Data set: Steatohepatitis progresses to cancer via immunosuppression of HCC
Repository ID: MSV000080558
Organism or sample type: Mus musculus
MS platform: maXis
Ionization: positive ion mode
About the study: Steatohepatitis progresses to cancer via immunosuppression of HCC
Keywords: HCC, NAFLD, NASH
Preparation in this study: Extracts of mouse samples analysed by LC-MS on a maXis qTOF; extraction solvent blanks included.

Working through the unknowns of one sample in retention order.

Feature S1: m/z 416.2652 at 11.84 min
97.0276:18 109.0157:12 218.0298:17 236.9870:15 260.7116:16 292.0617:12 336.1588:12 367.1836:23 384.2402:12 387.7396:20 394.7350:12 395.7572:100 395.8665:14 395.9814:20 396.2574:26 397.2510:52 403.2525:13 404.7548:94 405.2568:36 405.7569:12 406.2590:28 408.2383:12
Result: Precursor loses HF to 396.2574, CH4O to 384.2402. No confident formula. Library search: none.

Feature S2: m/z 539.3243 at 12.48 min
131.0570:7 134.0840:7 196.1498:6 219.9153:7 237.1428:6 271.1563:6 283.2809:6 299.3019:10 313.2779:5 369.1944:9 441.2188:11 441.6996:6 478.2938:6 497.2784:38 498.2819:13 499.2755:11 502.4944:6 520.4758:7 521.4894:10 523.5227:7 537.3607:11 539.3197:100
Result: Precursor loses C3H6 to 497.2784. No confident formula. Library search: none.

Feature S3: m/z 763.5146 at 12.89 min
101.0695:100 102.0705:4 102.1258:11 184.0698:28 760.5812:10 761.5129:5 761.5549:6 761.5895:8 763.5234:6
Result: Low-mass fragments fit 102.1258 C6H16N+, 101.0695 C4H9N2O+. No confident formula. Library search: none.

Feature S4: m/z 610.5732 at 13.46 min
102.0547:17[C4H8NO2+] 264.2666:25[C18H34N+] 281.2953:10 282.2771:100[C18H36NO+] 283.2802:20 299.3013:39 300.3001:9 302.1773:13 309.3226:14 310.3063:78[C20H40NO+] 311.3197:8 325.0675:8 327.3393:24 342.2979:21[C20H40NO3+] 346.2003:11 370.3292:16[C22H44NO3+] 546.4740:8 565.5677:58 566.5751:23 608.4603:9 608.5635:29 610.5767:77[C38H76NO4+ precursor]
Result: Tentative composition C38H76NO4+.

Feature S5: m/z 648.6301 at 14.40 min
252.2701:6 264.2653:100[C18H34N+] 265.2702:12 282.2821:11 630.5458:4 630.6157:57[C42H80NO2+ (H2O lost)] 631.6183:12 645.5933:6 646.5182:4 646.6171:4
Result: C42H82NO3+; most likely C42H81NO3 as [M+H]+. No structure assigned. Class: Sphingolipids. A better scan would help confirm this.

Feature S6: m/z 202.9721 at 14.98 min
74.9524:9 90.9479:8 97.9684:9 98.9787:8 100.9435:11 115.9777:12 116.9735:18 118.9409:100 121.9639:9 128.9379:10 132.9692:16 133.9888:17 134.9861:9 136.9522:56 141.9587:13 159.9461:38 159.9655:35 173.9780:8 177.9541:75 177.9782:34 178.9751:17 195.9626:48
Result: Precursor loses HNCO to 159.9655. No confident formula. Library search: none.

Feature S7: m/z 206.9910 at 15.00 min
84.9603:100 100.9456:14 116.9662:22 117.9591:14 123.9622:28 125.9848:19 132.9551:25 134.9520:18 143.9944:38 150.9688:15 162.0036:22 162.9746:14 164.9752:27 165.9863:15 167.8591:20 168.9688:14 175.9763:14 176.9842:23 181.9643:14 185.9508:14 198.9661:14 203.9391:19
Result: No confident formula. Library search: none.
